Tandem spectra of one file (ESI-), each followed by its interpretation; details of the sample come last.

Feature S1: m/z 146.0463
61.988 / 999
66.010 / 189
68.996 / 37
71.050 / 54 "C4H7O- (loss of CHNO3)"
74.964 / 40
87.009 / 79 "C3H3O3- (loss of C2H5NO)"
92.013 / 60
108.990 / 47
119.024 / 75
146.048 / 46 "C5H8NO4- (precursor)"
Best ion formula, uncertain: C5H8NO4-. Another ion of the same compound would help confirm this. RT 0.4 min. CE 30.

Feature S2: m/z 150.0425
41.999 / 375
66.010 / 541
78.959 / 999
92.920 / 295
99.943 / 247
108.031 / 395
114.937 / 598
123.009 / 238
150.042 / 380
Ion C5H4N5O-, likely [M-H]- of C5H5N5O; structure open. Some main peaks are unassigned, so the spectrum may be mixed. RT 0.4 min. CE 30.

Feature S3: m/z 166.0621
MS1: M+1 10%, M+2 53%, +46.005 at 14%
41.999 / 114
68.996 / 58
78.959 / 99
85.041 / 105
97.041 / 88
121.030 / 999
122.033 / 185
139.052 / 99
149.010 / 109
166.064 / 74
Composition C7H8N3O2-; not identified further. RT 0.4 min. CE 30.

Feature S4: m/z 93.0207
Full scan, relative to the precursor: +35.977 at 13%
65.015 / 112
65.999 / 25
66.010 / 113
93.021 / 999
Ion C3HN4-, likely [M-H]- of C3H2N4; structure open. RT 0.4 min. CE 30.

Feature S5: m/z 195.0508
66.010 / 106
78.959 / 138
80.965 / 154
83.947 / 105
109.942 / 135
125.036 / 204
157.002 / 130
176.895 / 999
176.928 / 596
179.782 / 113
Best ion formula, uncertain: C6H11O7-. This spectrum alone may not be enough to confirm it. RT 0.4 min. CE 30.

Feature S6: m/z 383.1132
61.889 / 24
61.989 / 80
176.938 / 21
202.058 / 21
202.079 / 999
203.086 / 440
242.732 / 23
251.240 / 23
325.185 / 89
Ranked ion formulas (unconfirmed): C21H19O7-, score 0.89. If right, neutral C21H20O7, [M-H]-. RT 0.5 min. CE 30.

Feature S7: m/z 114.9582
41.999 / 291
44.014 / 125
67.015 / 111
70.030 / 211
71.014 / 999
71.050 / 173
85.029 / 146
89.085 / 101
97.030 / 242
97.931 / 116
Not annotated. The spectrum may be mixed. RT 0.5 min. CE 30.

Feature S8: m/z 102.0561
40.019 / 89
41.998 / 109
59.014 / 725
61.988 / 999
Composition C4H8NO2-; not identified further. Some main peaks are unassigned, so the spectrum may be mixed. RT 0.5 min. CE 30.

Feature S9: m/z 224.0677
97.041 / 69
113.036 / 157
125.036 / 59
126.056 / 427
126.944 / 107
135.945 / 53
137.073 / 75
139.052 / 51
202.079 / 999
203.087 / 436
Best ion formula, uncertain: C9H10N3O4-. Some main peaks are unassigned, so the spectrum may be mixed. RT 0.5 min. CE 30.

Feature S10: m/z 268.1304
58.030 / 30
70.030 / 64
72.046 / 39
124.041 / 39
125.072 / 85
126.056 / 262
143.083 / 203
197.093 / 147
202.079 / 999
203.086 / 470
Fragments with one fitting formula: 143.083 C6H11N2O2-, 126.056 C6H8NO2-, 125.072 C6H9N2O-, 70.030 C3H4NO-. RT 0.5 min. CE 30.

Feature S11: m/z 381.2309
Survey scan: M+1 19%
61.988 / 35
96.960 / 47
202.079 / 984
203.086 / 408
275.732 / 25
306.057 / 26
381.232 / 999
Best ion formula, uncertain: C18H37O6S-. Another ion of the same compound would help confirm this. RT 0.5 min. CE 30.

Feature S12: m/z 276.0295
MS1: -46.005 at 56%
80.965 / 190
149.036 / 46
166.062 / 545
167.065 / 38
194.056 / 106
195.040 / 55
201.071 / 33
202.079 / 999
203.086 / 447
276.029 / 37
Best ion formula, uncertain: C8H10N3O6S-. Some main peaks are unassigned, so the spectrum may be mixed. RT 0.5 min. CE 30.

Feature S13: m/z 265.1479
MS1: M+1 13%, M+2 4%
96.960 / 289 "HO4S-"
98.956 / 8
202.079 / 12
203.085 / 6
265.148 / 999 "C12H25O4S- (precursor)"
Ion C12H25O4S-, likely [M-H]- of C12H26O4S; structure open. Class: Organic sulfuric acids and derivatives. RT 0.6 min. CE 30.
Possible structures for C12H26O4S [M-H]- (probability): Dodecyl sulfate, CCCCCCCCCCCCOS(=O)(=O)O, p=0.30; dodecan-5-yl hydrogen sulfate, CCCCCCCC(CCCC)OS(=O)(=O)O, p=0.03; other, p=0.67

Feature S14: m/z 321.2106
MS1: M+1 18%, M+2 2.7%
96.960 / 112 "HO4S-"
202.079 / 45
203.086 / 19
321.211 / 999 "C16H33O4S- (precursor)"
Ion C16H33O4S-, likely [M-H]- of C16H34O4S; structure open. RT 0.6 min. CE 30.

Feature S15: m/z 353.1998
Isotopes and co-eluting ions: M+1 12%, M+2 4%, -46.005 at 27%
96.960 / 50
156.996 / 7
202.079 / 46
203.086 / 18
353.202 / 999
Composition C16H33O6S-; not identified further. Another ion of the same compound would help confirm this. RT 0.6 min. CE 30.

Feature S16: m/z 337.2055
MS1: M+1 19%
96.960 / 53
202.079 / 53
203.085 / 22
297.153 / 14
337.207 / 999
Reads as metal adduct ion. RT 0.6 min. CE 30.

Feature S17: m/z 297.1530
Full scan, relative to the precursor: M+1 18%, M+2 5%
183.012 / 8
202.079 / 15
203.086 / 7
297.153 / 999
Ion C16H25O3S-, likely [M-H]- of C16H26O3S; structure open. RT 0.6 min. CE 30.

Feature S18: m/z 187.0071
79.957 / 303
80.965 / 81 "HO3S-"
107.050 / 800 "C7H7O- (*Oc1ccc(C)cc1)"
108.054 / 37
113.061 / 13
137.941 / 40
143.050 / 15
143.071 / 20
157.051 / 11
187.007 / 999 "C7H7O4S- (precursor)"
Likely p-Cresol sulfate, Cc1ccc(OS(=O)(=O)O)cc1 (C7H8O4S, [M-H]-). Class: Organic sulfuric acids and derivatives. RT 0.6 min. CE 30.
Possible structures for C7H8O4S [M-H]- (probability): p-Cresol sulfate, Cc1ccc(OS(=O)(=O)O)cc1, p=0.73; o-cresol sulfate, Cc1ccccc1OS(=O)(=O)O, p=0.05; other, p=0.22

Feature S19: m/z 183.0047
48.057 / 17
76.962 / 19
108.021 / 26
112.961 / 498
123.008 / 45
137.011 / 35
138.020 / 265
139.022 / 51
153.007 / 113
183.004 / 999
Ion C6H3N2O5-, likely [M-H]- of C6H4N2O5; structure open. The spectrum may be mixed. RT 0.6 min. CE 30.

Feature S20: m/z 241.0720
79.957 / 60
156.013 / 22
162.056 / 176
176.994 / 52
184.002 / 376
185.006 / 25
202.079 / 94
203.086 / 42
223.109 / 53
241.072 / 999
Reads as multiply charged ion. Another ion of the same compound would help confirm this. RT 0.6 min. CE 30.

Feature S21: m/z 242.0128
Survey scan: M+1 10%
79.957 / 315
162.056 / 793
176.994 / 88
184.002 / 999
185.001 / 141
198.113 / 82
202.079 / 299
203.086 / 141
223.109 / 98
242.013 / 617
Ion C9H8NO5S-, likely [M-H]- of C9H9NO5S; structure open. RT 0.6 min. CE 30.

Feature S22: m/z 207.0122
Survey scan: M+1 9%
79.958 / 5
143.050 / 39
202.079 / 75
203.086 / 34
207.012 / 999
Ion C10H7O3S-, likely [M-H]- of C10H8O3S; structure open. RT 0.6 min. CE 30.

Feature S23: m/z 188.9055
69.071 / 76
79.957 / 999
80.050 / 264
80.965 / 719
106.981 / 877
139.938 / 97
Reads as inorganic or metal-containing ion. RT 0.6 min. CE 30.

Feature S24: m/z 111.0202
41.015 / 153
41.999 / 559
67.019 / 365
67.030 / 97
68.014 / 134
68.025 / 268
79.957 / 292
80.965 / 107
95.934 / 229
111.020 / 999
Ion C4H3N2O2-, likely [M-H]- of C4H4N2O2; structure open. RT 0.6 min. CE 30.

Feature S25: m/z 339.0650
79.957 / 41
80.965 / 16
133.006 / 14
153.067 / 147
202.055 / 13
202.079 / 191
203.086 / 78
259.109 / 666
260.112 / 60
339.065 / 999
Mass differences fit SO3 to 259.109. Fragments with one fitting formula: 153.067 C7H9N2O2-. Ranked ion formulas (unconfirmed): C14H15N2O6S-, score 0.41. The spectrum may be mixed. RT 0.7 min. CE 30.

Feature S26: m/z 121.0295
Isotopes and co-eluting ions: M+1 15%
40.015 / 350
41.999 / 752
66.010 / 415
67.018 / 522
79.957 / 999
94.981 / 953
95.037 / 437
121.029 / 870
Best ion formula, uncertain: C7H5O2-. RT 0.7 min. CE 30.

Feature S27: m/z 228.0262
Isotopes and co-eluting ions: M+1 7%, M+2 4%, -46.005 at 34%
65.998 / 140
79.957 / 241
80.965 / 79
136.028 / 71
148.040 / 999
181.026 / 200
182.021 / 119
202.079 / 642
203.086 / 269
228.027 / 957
Best ion formula, uncertain: C7H6N3O6-. Another ion of the same compound would help confirm this. RT 0.7 min. CE 30.

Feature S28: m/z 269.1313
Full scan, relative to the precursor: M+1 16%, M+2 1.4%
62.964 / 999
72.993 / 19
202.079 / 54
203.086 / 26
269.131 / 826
Best ion formula, uncertain: C14H22O3P-. RT 0.7 min. CE 30.
Possible structures for C14H23O3P [M-H]- (probability): (2,4-ditert-butylphenyl) dihydrogen phosphite, CC(C)(C)c1ccc(OP(O)O)c(C(C)(C)C)c1, p=0.13; (3,5-ditert-butylphenyl) dihydrogen phosphite, CC(C)(C)c1cc(OP(O)O)cc(C(C)(C)C)c1, p=0.03; other, p=0.84

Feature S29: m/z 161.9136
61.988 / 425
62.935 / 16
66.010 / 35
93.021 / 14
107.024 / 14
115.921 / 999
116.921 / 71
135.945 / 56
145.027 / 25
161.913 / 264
Reads as inorganic or metal-containing ion. RT 0.7 min. CE 30.

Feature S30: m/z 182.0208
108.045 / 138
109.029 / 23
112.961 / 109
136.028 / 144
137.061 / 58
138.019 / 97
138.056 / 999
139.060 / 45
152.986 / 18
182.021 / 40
Ion C6H4N3O4-, likely [M-H]- of C6H5N3O4; structure open. Some main peaks are unassigned, so the spectrum may be mixed. The spectrum may be mixed. RT 0.7 min. CE 30.

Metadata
MS platform: Thermo Orbitrap Exploris 120
Run type: pooled QC
Sample metadata: material: Tumor cells; chromatography: HILIC; ACQUITY UPLC BEH Amide (150 x 2.1 mm, 1.7 μm)
Study: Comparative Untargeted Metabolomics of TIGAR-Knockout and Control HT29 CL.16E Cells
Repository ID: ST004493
